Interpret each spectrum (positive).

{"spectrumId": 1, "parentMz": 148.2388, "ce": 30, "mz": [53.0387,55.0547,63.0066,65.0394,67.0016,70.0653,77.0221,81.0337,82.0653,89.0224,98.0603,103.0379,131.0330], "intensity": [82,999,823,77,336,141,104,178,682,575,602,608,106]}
Unknown. The spectrum may be mixed. RT 1.2 min.

{"spectrumId": 2, "parentMz": 172.1698, "ce": 30, "mz": [57.0702,67.0544,69.0698,72.0446,73.0478,74.0600,81.0700,83.0857,84.0889,88.0758,89.0710,90.0683,90.0743,95.0858,102.0914,109.1013,114.0910,116.1072,137.0598,144.1020,154.0861,172.1697], "intensity": [43,48,16,110,36,26,12,31,11,151,153,20,81,11,75,103,12,13,36,36,30,999], "annotation": ["C4H9+","C5H7+","C5H9+","C3H6NO+","","C3H8NO+ (C7H14 lost)","C6H9+ (C4H13NO lost)","C6H11+ (C4H11NO lost)","","C4H10NO+ (C6H12 lost)","","","","C7H11+ (C3H11NO lost)","C5H12NO+ (C5H10 lost)","C8H13+ (C2H9NO lost)","C6H12NO+ (C4H10 lost)","C6H14NO+ (C4H8 lost)","","","","precursor"]}
Likely formula C10H21NO ([M+H]+, ion C10H22NO+). (p = 0.93). RT 1.0 min.
Ranked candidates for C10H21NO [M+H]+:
- Decanamide, CCCCCCCCCC(N)=O (0.32)
- not listed (0.68)

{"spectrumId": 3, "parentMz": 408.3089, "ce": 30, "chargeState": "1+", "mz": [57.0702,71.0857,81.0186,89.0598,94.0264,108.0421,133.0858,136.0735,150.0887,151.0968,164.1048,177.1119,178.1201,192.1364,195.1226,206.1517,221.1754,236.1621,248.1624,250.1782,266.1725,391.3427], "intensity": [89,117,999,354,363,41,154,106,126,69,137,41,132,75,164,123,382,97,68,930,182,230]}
Low-mass fragments fit 151.0968 C6H15O4+, 133.0858 C6H13O3+, 89.0598 C4H9O2+, 71.0857 C5H11+, 57.0702 C4H9+. RT 1.0 min.

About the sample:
Species: Arabidopsis thaliana
Acquired on: Thermo Q Exactive HF hybrid Orbitrap
This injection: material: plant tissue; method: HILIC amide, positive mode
Study: Arabidopsis Nit1 knockout metabolomics
